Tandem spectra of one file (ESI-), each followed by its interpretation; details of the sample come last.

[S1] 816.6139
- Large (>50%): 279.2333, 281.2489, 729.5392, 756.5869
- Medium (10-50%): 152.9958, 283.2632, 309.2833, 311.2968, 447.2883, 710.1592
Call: Fragment formulas: 281.2489 C18H33O2-, 279.2333 C18H31O2-. A weak lead: PC O-36:2, C44H86NO7P, [M+HCOO]-. Observed at 11.0 min. Energy setting: 25.

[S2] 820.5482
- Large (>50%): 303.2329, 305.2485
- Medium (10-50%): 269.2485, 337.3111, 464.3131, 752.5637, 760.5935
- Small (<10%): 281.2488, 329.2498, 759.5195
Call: A weak lead: PE O-38:4, C43H80NO7P, [M-H+HCOONa]-. Another ion of the same compound would help confirm this. Observed at 11.0 min. Energy setting: 25.

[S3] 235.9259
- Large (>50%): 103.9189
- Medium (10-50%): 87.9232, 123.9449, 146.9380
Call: Likely inorganic or metal-containing ion. Observed at 11.1 min. Energy setting: 25.

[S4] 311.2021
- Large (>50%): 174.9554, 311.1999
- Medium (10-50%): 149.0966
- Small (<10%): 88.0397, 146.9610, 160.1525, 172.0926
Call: Best ion formula, uncertain: C21H27O2-. Observed at 11.1 min. Energy setting: 25.

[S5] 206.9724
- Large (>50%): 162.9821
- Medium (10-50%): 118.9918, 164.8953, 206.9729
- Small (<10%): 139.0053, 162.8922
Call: Likely inorganic or metal-containing ion. Observed at 11.1 min. Energy setting: 25.

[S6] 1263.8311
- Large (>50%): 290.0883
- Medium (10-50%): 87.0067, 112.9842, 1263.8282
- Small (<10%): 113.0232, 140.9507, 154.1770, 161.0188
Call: Best ion formula, uncertain: C65H119N2O21-. This scan alone may not settle the call. Observed at 11.1 min. Energy setting: 25.

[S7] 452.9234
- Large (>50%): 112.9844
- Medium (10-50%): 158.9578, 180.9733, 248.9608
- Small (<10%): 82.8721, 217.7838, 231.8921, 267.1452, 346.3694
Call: Likely salt cluster ion: C7H3O10F6Na4-. Observed at 11.1 min. Energy setting: 25.

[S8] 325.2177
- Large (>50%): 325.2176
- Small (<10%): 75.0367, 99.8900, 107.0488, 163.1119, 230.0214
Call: Ion formula C22H29O2-; adduct and structure open. This scan alone may not settle the call. Observed at 11.1 min. Energy setting: 25.

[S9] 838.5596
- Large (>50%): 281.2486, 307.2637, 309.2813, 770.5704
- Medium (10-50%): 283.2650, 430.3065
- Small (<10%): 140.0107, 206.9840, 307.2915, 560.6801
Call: Likely the lipid PE 38:2 (C43H82NO8P, [M-H+HCOONa]-). Another ion of the same compound would help confirm this. Observed at 11.1 min. Energy setting: 25.

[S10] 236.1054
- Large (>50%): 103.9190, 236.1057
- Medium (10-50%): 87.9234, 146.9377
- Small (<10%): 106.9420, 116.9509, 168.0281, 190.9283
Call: Likely inorganic or metal-containing ion. The spectrum may be mixed. Observed at 11.1 min. Energy setting: 25.

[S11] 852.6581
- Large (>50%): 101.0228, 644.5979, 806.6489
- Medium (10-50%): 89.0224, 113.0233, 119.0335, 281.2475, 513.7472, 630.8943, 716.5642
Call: Ion formula C49H90NO10-; adduct and structure open. Observed at 11.2 min. Energy setting: 25.

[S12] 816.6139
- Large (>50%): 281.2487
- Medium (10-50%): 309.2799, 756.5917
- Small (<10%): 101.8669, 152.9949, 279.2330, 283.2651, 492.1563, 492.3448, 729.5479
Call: Neutral losses: C2H4O2 to 756.5917. Main product ions: 756.5917 C43H83NO7P-, 492.3448 C25H51NO6P-, 309.2799 C20H37O2-, 283.2651 C18H35O2-, 281.2487 C18H33O2-, 279.2330 C18H31O2-. A weak lead: PC O-36:2, C44H86NO7P, [M+HCOO]-. Observed at 11.2 min. Energy setting: 25.

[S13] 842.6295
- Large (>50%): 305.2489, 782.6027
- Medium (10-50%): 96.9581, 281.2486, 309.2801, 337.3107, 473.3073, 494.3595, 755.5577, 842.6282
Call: Main product ions: 337.3107 C22H41O2-, 305.2489 C20H33O2-, 281.2486 C18H33O2-. A weak lead: PC O-38:3, C46H88NO7P, [M+HCOO]-. Observed at 11.2 min. Energy setting: 25.

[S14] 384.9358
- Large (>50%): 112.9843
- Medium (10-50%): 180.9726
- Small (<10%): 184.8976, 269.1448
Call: Likely inorganic or metal-containing ion. Observed at 11.2 min. Energy setting: 25.

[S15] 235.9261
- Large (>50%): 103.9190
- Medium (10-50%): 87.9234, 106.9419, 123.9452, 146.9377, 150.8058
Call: Likely inorganic or metal-containing ion. Observed at 11.2 min. Energy setting: 25.

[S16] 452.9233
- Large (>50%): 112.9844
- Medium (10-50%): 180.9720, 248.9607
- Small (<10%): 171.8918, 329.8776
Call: Likely salt cluster ion: C7H7O14Na6-. Observed at 11.2 min. Energy setting: 25.

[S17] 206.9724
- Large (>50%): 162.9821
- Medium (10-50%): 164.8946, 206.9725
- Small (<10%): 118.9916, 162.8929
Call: Likely inorganic or metal-containing ion. Observed at 11.2 min. Energy setting: 25.

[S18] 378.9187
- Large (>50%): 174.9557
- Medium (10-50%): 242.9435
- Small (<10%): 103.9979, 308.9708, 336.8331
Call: Likely inorganic or metal-containing ion. Observed at 11.3 min. Energy setting: 25.

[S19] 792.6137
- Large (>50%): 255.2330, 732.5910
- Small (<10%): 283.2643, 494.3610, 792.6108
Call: Neutral losses: C2H4O2 to 732.5910. Fragment formulas: 732.5910 C41H83NO7P-, 494.3610 C25H53NO6P-, 283.2643 C18H35O2-, 255.2330 C16H31O2-. A weak lead: PC O-34:0, C42H86NO7P, [M+HCOO]-. Observed at 11.3 min. Energy setting: 25.

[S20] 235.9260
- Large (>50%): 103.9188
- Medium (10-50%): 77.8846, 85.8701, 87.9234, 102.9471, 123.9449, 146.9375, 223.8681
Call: Likely inorganic or metal-containing ion. Observed at 11.3 min. Energy setting: 25.

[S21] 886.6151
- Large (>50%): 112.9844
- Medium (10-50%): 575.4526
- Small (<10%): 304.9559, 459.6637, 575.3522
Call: Best ion formula, uncertain: C46H90NNaO11P-. Another ion of the same compound would help confirm this. Observed at 11.4 min. Energy setting: 25.

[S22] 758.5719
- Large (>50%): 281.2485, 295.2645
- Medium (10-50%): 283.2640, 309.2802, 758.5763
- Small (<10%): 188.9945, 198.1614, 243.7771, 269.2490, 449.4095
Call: Main product ions: 295.2645 C19H35O2-, 283.2640 C18H35O2-, 281.2485 C18H33O2-. Likely formula C42H82NO8P ([M-H]-, ion C42H81NO8P-). Observed at 11.4 min. Energy setting: 25.

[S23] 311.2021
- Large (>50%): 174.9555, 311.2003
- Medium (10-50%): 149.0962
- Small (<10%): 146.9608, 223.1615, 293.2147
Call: Best ion formula, uncertain: C21H27O2-. Observed at 11.4 min. Energy setting: 25.

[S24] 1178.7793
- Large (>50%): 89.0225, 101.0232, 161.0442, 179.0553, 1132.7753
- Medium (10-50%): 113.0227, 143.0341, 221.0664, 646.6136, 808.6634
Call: Neutral losses: CH2O2 to 1132.7753. Ion formula C61H112NO20-; adduct and structure open. Observed at 11.4 min. Energy setting: 25.

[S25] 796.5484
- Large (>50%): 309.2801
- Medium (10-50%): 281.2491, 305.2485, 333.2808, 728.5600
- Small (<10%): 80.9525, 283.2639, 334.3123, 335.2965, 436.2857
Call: Best ion formula, uncertain: C42H80NNaO9P-. Another ion of the same compound would help confirm this. Observed at 11.4 min. Energy setting: 25.

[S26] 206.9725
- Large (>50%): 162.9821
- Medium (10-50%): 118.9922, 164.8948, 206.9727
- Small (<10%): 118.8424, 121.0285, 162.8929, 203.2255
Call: Likely inorganic or metal-containing ion. Observed at 11.4 min. Energy setting: 25.

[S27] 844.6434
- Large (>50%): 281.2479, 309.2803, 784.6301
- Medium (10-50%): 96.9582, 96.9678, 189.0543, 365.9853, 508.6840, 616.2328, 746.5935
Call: Ion formula C47H91NO9P-; adduct and structure open. This scan alone may not settle the call. Observed at 11.4 min. Energy setting: 25.

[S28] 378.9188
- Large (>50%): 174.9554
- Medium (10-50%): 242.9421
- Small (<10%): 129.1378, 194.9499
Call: Likely inorganic or metal-containing ion. Observed at 11.4 min. Energy setting: 25.

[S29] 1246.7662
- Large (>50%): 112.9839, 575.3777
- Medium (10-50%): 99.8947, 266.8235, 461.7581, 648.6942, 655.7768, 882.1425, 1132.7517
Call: Best ion formula, uncertain: C62H113NNaO22-. Another ion of the same compound would help confirm this. Some main peaks are unassigned, so the spectrum may be mixed. Observed at 11.4 min. Energy setting: 25.

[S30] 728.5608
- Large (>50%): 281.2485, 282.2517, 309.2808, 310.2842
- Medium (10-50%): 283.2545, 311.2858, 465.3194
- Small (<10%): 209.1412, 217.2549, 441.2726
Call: Assigned ions: 309.2808 C20H37O2-, 281.2485 C18H33O2-. Ion formula C41H79NO7P-; adduct and structure open. Observed at 11.4 min. Energy setting: 25.

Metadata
Mass spectrometer: Thermo Q Exactive Orbitrap
This injection: method: negative ion mode; run type: pooled QC; chromatography: Reversed phase; ACQUITY UPLC CSH C18 (150 x 2.1mm,1.7um); sample source: Renal cancer cells (RCC4) Factor Value[Ion; material: Renal cancer cells (RCC4)
Title: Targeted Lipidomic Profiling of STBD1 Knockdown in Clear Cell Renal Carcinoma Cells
